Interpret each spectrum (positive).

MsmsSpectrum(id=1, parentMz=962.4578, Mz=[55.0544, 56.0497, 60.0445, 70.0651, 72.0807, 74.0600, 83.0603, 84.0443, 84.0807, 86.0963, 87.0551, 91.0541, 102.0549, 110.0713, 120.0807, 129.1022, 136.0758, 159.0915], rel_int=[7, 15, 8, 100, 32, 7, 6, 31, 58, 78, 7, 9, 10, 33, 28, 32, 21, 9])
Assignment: Fragments with one fitting formula: 159.0915 C10H11N2+, 136.0758 C8H10NO+, 129.1022 C6H13N2O+, 120.0807 C8H10N+, 110.0713 C5H8N3+, 102.0549 C4H8NO2+, 91.0541 C7H7+, 87.0551 C3H7N2O+, 86.0963 C5H12N+, 84.0807 C5H10N+, 84.0443 C4H6NO+, 83.0603 C4H7N2+, 74.0600 C3H8NO+, 72.0807 C4H10N+, 70.0651 C4H8N+, 60.0445 C2H6NO+, 56.0497 C3H6N+, 55.0544 C4H7+. No formula scored well. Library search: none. tR 320 s.

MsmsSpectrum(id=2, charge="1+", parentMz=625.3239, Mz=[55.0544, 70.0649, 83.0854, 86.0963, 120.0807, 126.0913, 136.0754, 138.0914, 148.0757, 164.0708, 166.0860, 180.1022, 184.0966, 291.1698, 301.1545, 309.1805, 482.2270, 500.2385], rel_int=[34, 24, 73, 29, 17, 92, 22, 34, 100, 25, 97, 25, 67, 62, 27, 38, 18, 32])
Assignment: Best ion formula, uncertain: C33H45N4O8+. tR 310 s.
Fragment ions: 55.0544 = C4H7+; 70.0649 = C4H8N+; 83.0854 = C6H11+; 86.0963 = C5H12N+; 120.0807 = C8H10N+; 126.0913 = C7H12NO+; 136.0754 = C8H10NO+; 138.0914 = C8H12NO+; 148.0757 = C9H10NO+; 164.0708 = C9H10NO2+; 166.0860 = C9H12NO2+; 180.1022 = C10H14NO2+; 184.0966 = C9H14NO3+; 291.1698 = C16H23N2O3+; 301.1545 = C17H21N2O3+; 309.1805 = C16H25N2O4+; 482.2270 = C26H32N3O6+; 500.2385 = C26H34N3O7+

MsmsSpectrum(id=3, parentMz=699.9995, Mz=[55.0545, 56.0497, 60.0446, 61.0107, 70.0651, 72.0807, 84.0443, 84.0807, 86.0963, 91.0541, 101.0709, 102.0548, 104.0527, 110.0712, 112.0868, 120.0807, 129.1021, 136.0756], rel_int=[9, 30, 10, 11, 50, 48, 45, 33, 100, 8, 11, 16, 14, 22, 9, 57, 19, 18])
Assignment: Fragments with one fitting formula: 136.0756 C8H10NO+, 129.1021 C6H13N2O+, 120.0807 C8H10N+, 112.0868 C5H10N3+, 110.0712 C5H8N3+, 102.0548 C4H8NO2+, 101.0709 C4H9N2O+, 91.0541 C7H7+, 86.0963 C5H12N+, 84.0807 C5H10N+, 84.0443 C4H6NO+, 72.0807 C4H10N+, 70.0651 C4H8N+, 60.0446 C2H6NO+, 56.0497 C3H6N+, 55.0545 C4H7+. No formula scored well. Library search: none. tR 310 s.

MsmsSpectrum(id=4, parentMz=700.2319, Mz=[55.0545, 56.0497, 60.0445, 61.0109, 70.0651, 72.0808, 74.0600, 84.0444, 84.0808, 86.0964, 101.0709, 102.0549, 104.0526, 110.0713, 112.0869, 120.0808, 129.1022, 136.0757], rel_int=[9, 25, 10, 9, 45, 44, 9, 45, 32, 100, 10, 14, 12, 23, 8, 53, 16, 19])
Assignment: Fragments with one fitting formula: 136.0757 C8H10NO+, 129.1022 C6H13N2O+, 120.0808 C8H10N+, 112.0869 C5H10N3+, 102.0549 C4H8NO2+, 101.0709 C4H9N2O+, 86.0964 C5H12N+, 84.0808 C5H10N+, 84.0444 C4H6NO+, 74.0600 C3H8NO+, 72.0808 C4H10N+, 70.0651 C4H8N+, 60.0445 C2H6NO+, 56.0497 C3H6N+, 55.0545 C4H7+. No formula scored well. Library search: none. tR 311 s.

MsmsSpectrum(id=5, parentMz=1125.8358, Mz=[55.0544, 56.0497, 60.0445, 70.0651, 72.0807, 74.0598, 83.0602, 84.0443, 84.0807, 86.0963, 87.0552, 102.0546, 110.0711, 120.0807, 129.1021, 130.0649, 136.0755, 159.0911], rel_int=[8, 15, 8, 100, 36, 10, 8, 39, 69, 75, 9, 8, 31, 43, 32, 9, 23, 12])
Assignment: Fragments with one fitting formula: 159.0911 C10H11N2+, 136.0755 C8H10NO+, 130.0649 C9H8N+, 129.1021 C6H13N2O+, 120.0807 C8H10N+, 110.0711 C5H8N3+, 102.0546 C4H8NO2+, 87.0552 C3H7N2O+, 86.0963 C5H12N+, 84.0807 C5H10N+, 84.0443 C4H6NO+, 83.0602 C4H7N2+, 74.0598 C3H8NO+, 72.0807 C4H10N+, 70.0651 C4H8N+, 60.0445 C2H6NO+, 56.0497 C3H6N+, 55.0544 C4H7+. No formula scored well. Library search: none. tR 317 s.

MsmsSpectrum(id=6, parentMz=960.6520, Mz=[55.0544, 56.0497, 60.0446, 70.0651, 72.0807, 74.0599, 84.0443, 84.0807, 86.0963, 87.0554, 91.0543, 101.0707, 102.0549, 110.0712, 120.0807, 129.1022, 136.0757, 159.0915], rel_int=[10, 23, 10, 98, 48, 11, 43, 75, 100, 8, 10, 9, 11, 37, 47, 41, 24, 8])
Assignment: Fragments with one fitting formula: 159.0915 C10H11N2+, 136.0757 C8H10NO+, 129.1022 C6H13N2O+, 120.0807 C8H10N+, 110.0712 C5H8N3+, 102.0549 C4H8NO2+, 101.0707 C4H9N2O+, 91.0543 C7H7+, 87.0554 C3H7N2O+, 86.0963 C5H12N+, 84.0807 C5H10N+, 84.0443 C4H6NO+, 74.0599 C3H8NO+, 72.0807 C4H10N+, 70.0651 C4H8N+, 60.0446 C2H6NO+, 56.0497 C3H6N+, 55.0544 C4H7+. No formula scored well. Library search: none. tR 316 s.

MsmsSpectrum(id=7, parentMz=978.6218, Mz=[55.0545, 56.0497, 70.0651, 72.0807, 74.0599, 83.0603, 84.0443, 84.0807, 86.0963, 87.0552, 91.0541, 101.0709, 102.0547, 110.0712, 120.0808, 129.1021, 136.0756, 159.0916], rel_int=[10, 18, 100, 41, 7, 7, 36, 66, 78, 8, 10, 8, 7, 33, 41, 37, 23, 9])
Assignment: Fragments with one fitting formula: 159.0916 C10H11N2+, 136.0756 C8H10NO+, 129.1021 C6H13N2O+, 120.0808 C8H10N+, 110.0712 C5H8N3+, 102.0547 C4H8NO2+, 101.0709 C4H9N2O+, 91.0541 C7H7+, 87.0552 C3H7N2O+, 86.0963 C5H12N+, 84.0807 C5H10N+, 84.0443 C4H6NO+, 83.0603 C4H7N2+, 74.0599 C3H8NO+, 72.0807 C4H10N+, 70.0651 C4H8N+, 56.0497 C3H6N+, 55.0545 C4H7+. No formula scored well. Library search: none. tR 309 s.

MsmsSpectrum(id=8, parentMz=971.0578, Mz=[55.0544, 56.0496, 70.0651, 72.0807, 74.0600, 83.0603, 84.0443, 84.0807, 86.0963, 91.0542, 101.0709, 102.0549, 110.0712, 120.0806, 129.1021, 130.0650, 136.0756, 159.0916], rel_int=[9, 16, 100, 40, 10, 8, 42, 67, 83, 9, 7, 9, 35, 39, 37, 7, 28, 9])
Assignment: Fragments with one fitting formula: 159.0916 C10H11N2+, 136.0756 C8H10NO+, 130.0650 C9H8N+, 129.1021 C6H13N2O+, 120.0806 C8H10N+, 110.0712 C5H8N3+, 102.0549 C4H8NO2+, 101.0709 C4H9N2O+, 91.0542 C7H7+, 86.0963 C5H12N+, 84.0807 C5H10N+, 84.0443 C4H6NO+, 83.0603 C4H7N2+, 74.0600 C3H8NO+, 72.0807 C4H10N+, 70.0651 C4H8N+, 56.0496 C3H6N+, 55.0544 C4H7+. No formula scored well. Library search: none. tR 308 s.

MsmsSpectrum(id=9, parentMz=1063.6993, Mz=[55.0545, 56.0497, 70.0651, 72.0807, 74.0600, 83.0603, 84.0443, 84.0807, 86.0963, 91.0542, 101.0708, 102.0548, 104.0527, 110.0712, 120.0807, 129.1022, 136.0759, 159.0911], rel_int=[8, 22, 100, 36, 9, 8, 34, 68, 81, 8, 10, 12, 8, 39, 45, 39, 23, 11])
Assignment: Fragments with one fitting formula: 159.0911 C10H11N2+, 136.0759 C8H10NO+, 129.1022 C6H13N2O+, 120.0807 C8H10N+, 110.0712 C5H8N3+, 102.0548 C4H8NO2+, 101.0708 C4H9N2O+, 91.0542 C7H7+, 86.0963 C5H12N+, 84.0807 C5H10N+, 84.0443 C4H6NO+, 83.0603 C4H7N2+, 74.0600 C3H8NO+, 72.0807 C4H10N+, 70.0651 C4H8N+, 56.0497 C3H6N+, 55.0545 C4H7+. No formula scored well. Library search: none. tR 312 s.

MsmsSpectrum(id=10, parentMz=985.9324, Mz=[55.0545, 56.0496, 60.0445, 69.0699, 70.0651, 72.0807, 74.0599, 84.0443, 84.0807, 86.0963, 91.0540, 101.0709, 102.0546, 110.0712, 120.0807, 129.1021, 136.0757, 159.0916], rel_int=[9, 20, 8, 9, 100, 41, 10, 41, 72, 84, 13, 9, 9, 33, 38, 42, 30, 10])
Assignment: Fragments with one fitting formula: 159.0916 C10H11N2+, 136.0757 C8H10NO+, 129.1021 C6H13N2O+, 120.0807 C8H10N+, 110.0712 C5H8N3+, 102.0546 C4H8NO2+, 101.0709 C4H9N2O+, 91.0540 C7H7+, 86.0963 C5H12N+, 84.0807 C5H10N+, 84.0443 C4H6NO+, 74.0599 C3H8NO+, 72.0807 C4H10N+, 70.0651 C4H8N+, 69.0699 C5H9+, 60.0445 C2H6NO+, 56.0496 C3H6N+, 55.0545 C4H7+. No formula scored well. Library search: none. tR 307 s.

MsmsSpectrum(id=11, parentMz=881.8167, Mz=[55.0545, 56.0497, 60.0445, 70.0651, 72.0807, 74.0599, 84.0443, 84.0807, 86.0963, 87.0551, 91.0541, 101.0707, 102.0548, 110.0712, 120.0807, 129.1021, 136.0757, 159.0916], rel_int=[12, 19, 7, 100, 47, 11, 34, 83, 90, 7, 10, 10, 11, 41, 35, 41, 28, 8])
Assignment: Fragments with one fitting formula: 159.0916 C10H11N2+, 136.0757 C8H10NO+, 129.1021 C6H13N2O+, 120.0807 C8H10N+, 110.0712 C5H8N3+, 102.0548 C4H8NO2+, 101.0707 C4H9N2O+, 91.0541 C7H7+, 87.0551 C3H7N2O+, 86.0963 C5H12N+, 84.0807 C5H10N+, 84.0443 C4H6NO+, 74.0599 C3H8NO+, 72.0807 C4H10N+, 70.0651 C4H8N+, 60.0445 C2H6NO+, 56.0497 C3H6N+, 55.0545 C4H7+. No formula scored well. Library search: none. tR 306 s.

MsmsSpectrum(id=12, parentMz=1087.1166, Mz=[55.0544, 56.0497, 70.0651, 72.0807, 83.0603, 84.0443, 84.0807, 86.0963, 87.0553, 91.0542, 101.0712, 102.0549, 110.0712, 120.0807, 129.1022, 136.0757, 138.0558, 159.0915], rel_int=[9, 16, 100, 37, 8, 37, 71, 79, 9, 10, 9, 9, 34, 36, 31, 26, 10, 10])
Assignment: Fragments with one fitting formula: 159.0915 C10H11N2+, 136.0757 C8H10NO+, 129.1022 C6H13N2O+, 120.0807 C8H10N+, 110.0712 C5H8N3+, 102.0549 C4H8NO2+, 101.0712 C4H9N2O+, 91.0542 C7H7+, 87.0553 C3H7N2O+, 86.0963 C5H12N+, 84.0807 C5H10N+, 84.0443 C4H6NO+, 83.0603 C4H7N2+, 72.0807 C4H10N+, 70.0651 C4H8N+, 56.0497 C3H6N+, 55.0544 C4H7+. No formula scored well. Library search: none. tR 319 s.

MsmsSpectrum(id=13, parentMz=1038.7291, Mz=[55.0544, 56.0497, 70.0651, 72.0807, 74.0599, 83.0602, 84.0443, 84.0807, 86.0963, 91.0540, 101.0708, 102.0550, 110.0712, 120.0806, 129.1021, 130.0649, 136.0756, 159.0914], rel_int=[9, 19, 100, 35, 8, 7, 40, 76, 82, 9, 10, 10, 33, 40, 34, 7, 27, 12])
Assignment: Fragments with one fitting formula: 159.0914 C10H11N2+, 136.0756 C8H10NO+, 130.0649 C9H8N+, 129.1021 C6H13N2O+, 120.0806 C8H10N+, 110.0712 C5H8N3+, 102.0550 C4H8NO2+, 101.0708 C4H9N2O+, 91.0540 C7H7+, 86.0963 C5H12N+, 84.0807 C5H10N+, 84.0443 C4H6NO+, 83.0602 C4H7N2+, 74.0599 C3H8NO+, 72.0807 C4H10N+, 70.0651 C4H8N+, 56.0497 C3H6N+, 55.0544 C4H7+. No formula scored well. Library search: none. tR 303 s.

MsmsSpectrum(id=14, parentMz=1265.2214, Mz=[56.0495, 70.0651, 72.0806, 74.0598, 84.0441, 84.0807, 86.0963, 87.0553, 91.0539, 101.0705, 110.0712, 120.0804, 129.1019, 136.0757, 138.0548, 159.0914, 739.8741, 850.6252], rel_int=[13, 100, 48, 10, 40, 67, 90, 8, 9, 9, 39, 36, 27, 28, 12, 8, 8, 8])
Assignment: Fragments with one fitting formula: 159.0914 C10H11N2+, 138.0548 C7H8NO2+, 136.0757 C8H10NO+, 120.0804 C8H10N+, 110.0712 C5H8N3+, 101.0705 C4H9N2O+, 91.0539 C7H7+, 87.0553 C3H7N2O+, 86.0963 C5H12N+, 84.0807 C5H10N+, 84.0441 C4H6NO+, 74.0598 C3H8NO+, 72.0806 C4H10N+, 70.0651 C4H8N+, 56.0495 C3H6N+. No formula scored well. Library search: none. tR 325 s.

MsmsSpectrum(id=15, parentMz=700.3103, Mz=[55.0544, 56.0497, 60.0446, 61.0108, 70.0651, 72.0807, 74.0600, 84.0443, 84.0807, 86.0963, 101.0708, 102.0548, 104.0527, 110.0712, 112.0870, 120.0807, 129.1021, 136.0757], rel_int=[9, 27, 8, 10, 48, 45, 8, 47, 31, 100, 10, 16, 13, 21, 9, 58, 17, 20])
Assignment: Fragments with one fitting formula: 136.0757 C8H10NO+, 129.1021 C6H13N2O+, 120.0807 C8H10N+, 110.0712 C5H8N3+, 102.0548 C4H8NO2+, 101.0708 C4H9N2O+, 86.0963 C5H12N+, 84.0807 C5H10N+, 84.0443 C4H6NO+, 74.0600 C3H8NO+, 72.0807 C4H10N+, 70.0651 C4H8N+, 60.0446 C2H6NO+, 56.0497 C3H6N+, 55.0544 C4H7+. Formula candidates: C32H50N3O12S+ 0.14. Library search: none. tR 312 s.

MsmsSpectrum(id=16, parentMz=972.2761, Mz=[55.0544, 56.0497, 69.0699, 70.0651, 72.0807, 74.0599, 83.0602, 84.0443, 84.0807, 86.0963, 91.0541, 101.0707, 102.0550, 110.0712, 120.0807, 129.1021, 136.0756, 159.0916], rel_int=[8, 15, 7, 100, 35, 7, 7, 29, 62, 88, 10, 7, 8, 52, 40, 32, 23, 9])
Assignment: Fragments with one fitting formula: 159.0916 C10H11N2+, 136.0756 C8H10NO+, 129.1021 C6H13N2O+, 120.0807 C8H10N+, 110.0712 C5H8N3+, 102.0550 C4H8NO2+, 101.0707 C4H9N2O+, 91.0541 C7H7+, 86.0963 C5H12N+, 84.0807 C5H10N+, 84.0443 C4H6NO+, 83.0602 C4H7N2+, 74.0599 C3H8NO+, 72.0807 C4H10N+, 70.0651 C4H8N+, 69.0699 C5H9+, 56.0497 C3H6N+, 55.0544 C4H7+. No formula scored well. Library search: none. tR 303 s.

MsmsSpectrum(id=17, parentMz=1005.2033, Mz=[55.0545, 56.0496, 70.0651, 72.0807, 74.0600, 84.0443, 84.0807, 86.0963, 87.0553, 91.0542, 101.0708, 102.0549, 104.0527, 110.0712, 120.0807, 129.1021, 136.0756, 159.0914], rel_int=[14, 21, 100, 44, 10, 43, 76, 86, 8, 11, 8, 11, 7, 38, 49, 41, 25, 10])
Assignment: Fragments with one fitting formula: 159.0914 C10H11N2+, 136.0756 C8H10NO+, 129.1021 C6H13N2O+, 120.0807 C8H10N+, 110.0712 C5H8N3+, 102.0549 C4H8NO2+, 101.0708 C4H9N2O+, 91.0542 C7H7+, 87.0553 C3H7N2O+, 86.0963 C5H12N+, 84.0807 C5H10N+, 84.0443 C4H6NO+, 74.0600 C3H8NO+, 72.0807 C4H10N+, 70.0651 C4H8N+, 56.0496 C3H6N+, 55.0545 C4H7+. No formula scored well. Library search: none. tR 316 s.

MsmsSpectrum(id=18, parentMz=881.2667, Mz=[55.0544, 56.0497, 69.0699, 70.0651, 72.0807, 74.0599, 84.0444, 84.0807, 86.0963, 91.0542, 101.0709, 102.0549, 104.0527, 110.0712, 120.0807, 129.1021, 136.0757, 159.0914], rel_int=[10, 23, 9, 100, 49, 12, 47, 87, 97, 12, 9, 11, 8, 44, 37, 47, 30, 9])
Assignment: Fragments with one fitting formula: 159.0914 C10H11N2+, 136.0757 C8H10NO+, 129.1021 C6H13N2O+, 120.0807 C8H10N+, 110.0712 C5H8N3+, 102.0549 C4H8NO2+, 101.0709 C4H9N2O+, 91.0542 C7H7+, 86.0963 C5H12N+, 84.0807 C5H10N+, 84.0444 C4H6NO+, 74.0599 C3H8NO+, 72.0807 C4H10N+, 70.0651 C4H8N+, 69.0699 C5H9+, 56.0497 C3H6N+, 55.0544 C4H7+. No formula scored well. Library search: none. tR 307 s.

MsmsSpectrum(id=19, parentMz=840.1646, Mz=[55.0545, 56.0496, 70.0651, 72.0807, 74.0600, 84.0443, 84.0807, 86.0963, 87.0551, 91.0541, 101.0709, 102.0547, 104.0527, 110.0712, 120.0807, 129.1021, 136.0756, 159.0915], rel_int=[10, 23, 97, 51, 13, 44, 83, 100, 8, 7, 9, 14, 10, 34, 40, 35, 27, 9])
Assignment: Fragments with one fitting formula: 159.0915 C10H11N2+, 136.0756 C8H10NO+, 129.1021 C6H13N2O+, 120.0807 C8H10N+, 110.0712 C5H8N3+, 102.0547 C4H8NO2+, 101.0709 C4H9N2O+, 91.0541 C7H7+, 87.0551 C3H7N2O+, 86.0963 C5H12N+, 84.0807 C5H10N+, 84.0443 C4H6NO+, 74.0600 C3H8NO+, 72.0807 C4H10N+, 70.0651 C4H8N+, 56.0496 C3H6N+, 55.0545 C4H7+. No formula scored well. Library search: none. tR 310 s.

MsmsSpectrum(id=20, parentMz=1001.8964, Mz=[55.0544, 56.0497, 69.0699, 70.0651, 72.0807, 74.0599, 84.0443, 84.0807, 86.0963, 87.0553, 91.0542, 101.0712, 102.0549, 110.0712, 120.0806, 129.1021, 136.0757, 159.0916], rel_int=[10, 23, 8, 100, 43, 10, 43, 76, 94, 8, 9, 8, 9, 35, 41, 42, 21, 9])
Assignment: Fragments with one fitting formula: 159.0916 C10H11N2+, 136.0757 C8H10NO+, 129.1021 C6H13N2O+, 120.0806 C8H10N+, 110.0712 C5H8N3+, 102.0549 C4H8NO2+, 101.0712 C4H9N2O+, 91.0542 C7H7+, 87.0553 C3H7N2O+, 86.0963 C5H12N+, 84.0807 C5H10N+, 84.0443 C4H6NO+, 74.0599 C3H8NO+, 72.0807 C4H10N+, 70.0651 C4H8N+, 69.0699 C5H9+, 56.0497 C3H6N+, 55.0544 C4H7+. No formula scored well. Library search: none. tR 314 s.

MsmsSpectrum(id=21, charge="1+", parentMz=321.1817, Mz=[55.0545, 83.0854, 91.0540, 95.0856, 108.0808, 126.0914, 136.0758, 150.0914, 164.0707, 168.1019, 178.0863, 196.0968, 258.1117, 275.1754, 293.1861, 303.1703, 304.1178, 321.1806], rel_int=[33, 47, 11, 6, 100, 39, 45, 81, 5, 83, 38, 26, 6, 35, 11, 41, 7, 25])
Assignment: C17H25N2O4+; most likely C17H24N2O4 as [M+H]+. No structure assigned. tR 321 s.
Fragment ions: 55.0545 = C4H7+; 83.0854 = C6H11+; 91.0540 = C7H7+; 95.0856 = C7H11+; 108.0808 = C7H10N+; 126.0914 = C7H12NO+; 136.0758 = C8H10NO+; 150.0914 = C9H12NO+; 164.0707 = C9H10NO2+; 168.1019 = C9H14NO2+; 178.0863 = C10H12NO2+; 196.0968 = C10H14NO3+; 258.1117 = C15H16NO3+ (loss of C2H9NO); 275.1754 = C16H23N2O2+ (loss of CH2O2); 293.1861 = C16H25N2O3+ (loss of CO); 303.1703 = C17H23N2O3+ (loss of H2O); 321.1806 = C17H25N2O4+ (precursor)

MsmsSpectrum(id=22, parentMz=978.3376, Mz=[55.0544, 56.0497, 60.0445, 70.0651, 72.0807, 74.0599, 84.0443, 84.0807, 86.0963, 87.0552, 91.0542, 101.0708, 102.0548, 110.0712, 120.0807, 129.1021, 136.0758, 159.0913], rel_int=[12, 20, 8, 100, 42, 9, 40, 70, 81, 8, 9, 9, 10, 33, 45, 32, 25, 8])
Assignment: Fragments with one fitting formula: 159.0913 C10H11N2+, 136.0758 C8H10NO+, 129.1021 C6H13N2O+, 120.0807 C8H10N+, 110.0712 C5H8N3+, 102.0548 C4H8NO2+, 101.0708 C4H9N2O+, 91.0542 C7H7+, 87.0552 C3H7N2O+, 86.0963 C5H12N+, 84.0807 C5H10N+, 84.0443 C4H6NO+, 74.0599 C3H8NO+, 72.0807 C4H10N+, 70.0651 C4H8N+, 60.0445 C2H6NO+, 56.0497 C3H6N+, 55.0544 C4H7+. No formula scored well. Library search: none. tR 318 s.

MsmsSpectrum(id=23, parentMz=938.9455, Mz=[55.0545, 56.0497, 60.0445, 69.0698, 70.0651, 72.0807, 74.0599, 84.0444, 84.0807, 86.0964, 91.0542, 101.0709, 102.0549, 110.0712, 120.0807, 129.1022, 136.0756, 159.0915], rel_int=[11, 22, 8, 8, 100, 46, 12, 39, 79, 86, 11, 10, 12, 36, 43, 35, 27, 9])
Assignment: Fragments with one fitting formula: 159.0915 C10H11N2+, 136.0756 C8H10NO+, 129.1022 C6H13N2O+, 120.0807 C8H10N+, 110.0712 C5H8N3+, 102.0549 C4H8NO2+, 101.0709 C4H9N2O+, 91.0542 C7H7+, 86.0964 C5H12N+, 84.0807 C5H10N+, 84.0444 C4H6NO+, 74.0599 C3H8NO+, 72.0807 C4H10N+, 70.0651 C4H8N+, 69.0698 C5H9+, 60.0445 C2H6NO+, 56.0497 C3H6N+, 55.0545 C4H7+. No formula scored well. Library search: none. tR 316 s.

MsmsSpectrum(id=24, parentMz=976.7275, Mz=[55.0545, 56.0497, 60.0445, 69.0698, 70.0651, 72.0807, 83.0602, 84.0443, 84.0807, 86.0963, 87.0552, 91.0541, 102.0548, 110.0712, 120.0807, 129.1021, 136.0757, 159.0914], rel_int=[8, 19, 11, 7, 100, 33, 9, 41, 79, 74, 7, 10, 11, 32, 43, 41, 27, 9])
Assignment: Fragments with one fitting formula: 159.0914 C10H11N2+, 136.0757 C8H10NO+, 129.1021 C6H13N2O+, 120.0807 C8H10N+, 110.0712 C5H8N3+, 102.0548 C4H8NO2+, 91.0541 C7H7+, 87.0552 C3H7N2O+, 86.0963 C5H12N+, 84.0807 C5H10N+, 84.0443 C4H6NO+, 83.0602 C4H7N2+, 72.0807 C4H10N+, 70.0651 C4H8N+, 69.0698 C5H9+, 60.0445 C2H6NO+, 56.0497 C3H6N+, 55.0545 C4H7+. No formula scored well. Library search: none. tR 305 s.

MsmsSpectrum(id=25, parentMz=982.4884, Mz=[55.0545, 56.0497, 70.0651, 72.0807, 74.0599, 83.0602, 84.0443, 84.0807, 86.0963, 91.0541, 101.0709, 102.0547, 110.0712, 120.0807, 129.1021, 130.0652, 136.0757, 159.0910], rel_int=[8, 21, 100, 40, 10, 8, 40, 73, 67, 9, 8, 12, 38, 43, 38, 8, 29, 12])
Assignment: Fragments with one fitting formula: 159.0910 C10H11N2+, 136.0757 C8H10NO+, 130.0652 C9H8N+, 129.1021 C6H13N2O+, 120.0807 C8H10N+, 110.0712 C5H8N3+, 102.0547 C4H8NO2+, 101.0709 C4H9N2O+, 91.0541 C7H7+, 86.0963 C5H12N+, 84.0807 C5H10N+, 84.0443 C4H6NO+, 83.0602 C4H7N2+, 74.0599 C3H8NO+, 72.0807 C4H10N+, 70.0651 C4H8N+, 56.0497 C3H6N+, 55.0545 C4H7+. No formula scored well. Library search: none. tR 302 s.

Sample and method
Organism or sample type: Mus musculus
MS platform: Q Exactive
Title: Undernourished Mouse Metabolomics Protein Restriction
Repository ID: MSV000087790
